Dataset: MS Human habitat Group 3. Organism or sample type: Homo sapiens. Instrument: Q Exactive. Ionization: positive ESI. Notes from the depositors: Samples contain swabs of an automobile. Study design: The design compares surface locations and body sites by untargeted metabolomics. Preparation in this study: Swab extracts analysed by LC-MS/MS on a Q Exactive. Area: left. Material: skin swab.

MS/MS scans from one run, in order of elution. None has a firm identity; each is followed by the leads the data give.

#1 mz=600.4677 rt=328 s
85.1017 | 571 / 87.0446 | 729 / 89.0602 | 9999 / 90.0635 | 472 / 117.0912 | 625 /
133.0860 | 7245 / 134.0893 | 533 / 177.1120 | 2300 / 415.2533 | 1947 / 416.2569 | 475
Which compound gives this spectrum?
Likely Polidocanol, CCCCCCCCCCCCOCCOCCOCCOCCOCCOCCOCCOCCOCCO or a close isomer (C30H62O10, [M+NH4]+).
Structure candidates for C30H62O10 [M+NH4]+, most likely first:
Polidocanol, CCCCCCCCCCCCOCCOCCOCCOCCOCCOCCOCCOCCOCCO, p=0.71
none of these, p=0.29
Assigned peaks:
415.2533: C18H39O10+
117.0912: C6H13O2+
89.0602: C4H9O2+
87.0446: C4H7O2+
85.1017: C6H13+

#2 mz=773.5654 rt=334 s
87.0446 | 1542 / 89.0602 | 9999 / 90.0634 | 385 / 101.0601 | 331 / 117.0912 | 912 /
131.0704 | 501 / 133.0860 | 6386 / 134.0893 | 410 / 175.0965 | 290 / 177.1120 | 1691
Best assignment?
Low-mass fragments fit 131.0704 C6H11O3+, 117.0912 C6H13O2+, 89.0602 C4H9O2+, 87.0446 C4H7O2+.

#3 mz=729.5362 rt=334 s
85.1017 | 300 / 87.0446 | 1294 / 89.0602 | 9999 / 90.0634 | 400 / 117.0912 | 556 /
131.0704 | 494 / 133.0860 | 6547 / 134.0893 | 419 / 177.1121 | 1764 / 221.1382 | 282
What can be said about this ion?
Ion formula probably C37H77O13+.
Assigned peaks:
131.0704: C6H11O3+
117.0912: C6H13O2+
89.0602: C4H9O2+
87.0446: C4H7O2+

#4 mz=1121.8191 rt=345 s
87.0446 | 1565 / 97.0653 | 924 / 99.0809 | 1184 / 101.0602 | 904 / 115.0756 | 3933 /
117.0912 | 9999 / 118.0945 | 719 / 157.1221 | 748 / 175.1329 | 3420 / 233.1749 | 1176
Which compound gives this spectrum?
Low-mass fragments fit 117.0912 C6H13O2+, 115.0756 C6H11O2+, 101.0602 C5H9O2+, 99.0809 C6H11O+, 97.0653 C6H9O+, 87.0446 C4H7O2+.

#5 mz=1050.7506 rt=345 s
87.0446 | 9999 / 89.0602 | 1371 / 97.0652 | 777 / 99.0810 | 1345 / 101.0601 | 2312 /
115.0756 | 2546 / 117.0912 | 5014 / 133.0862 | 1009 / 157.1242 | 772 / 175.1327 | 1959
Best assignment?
Low-mass fragments fit 117.0912 C6H13O2+, 115.0756 C6H11O2+, 101.0601 C5H9O2+, 99.0810 C6H11O+, 97.0652 C6H9O+, 89.0602 C4H9O2+, 87.0446 C4H7O2+.

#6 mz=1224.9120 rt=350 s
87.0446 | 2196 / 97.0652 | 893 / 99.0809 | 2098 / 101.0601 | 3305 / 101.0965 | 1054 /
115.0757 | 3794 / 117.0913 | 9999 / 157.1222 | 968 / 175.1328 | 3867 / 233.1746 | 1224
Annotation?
Ion formula probably C60H118N15O11+.
Assigned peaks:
233.1746: C12H25O4+
175.1328: C9H19O3+
157.1222: C9H17O2+
117.0913: C6H13O2+
115.0757: C6H11O2+
101.0965: C6H13O+
101.0601: C5H9O2+
99.0809: C6H11O+
97.0652: C6H9O+
87.0446: C4H7O2+

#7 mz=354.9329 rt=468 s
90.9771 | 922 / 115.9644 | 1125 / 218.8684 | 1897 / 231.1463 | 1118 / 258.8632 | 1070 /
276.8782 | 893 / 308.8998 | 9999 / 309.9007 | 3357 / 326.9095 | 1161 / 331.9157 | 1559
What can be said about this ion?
Reads as inorganic or metal-containing ion.
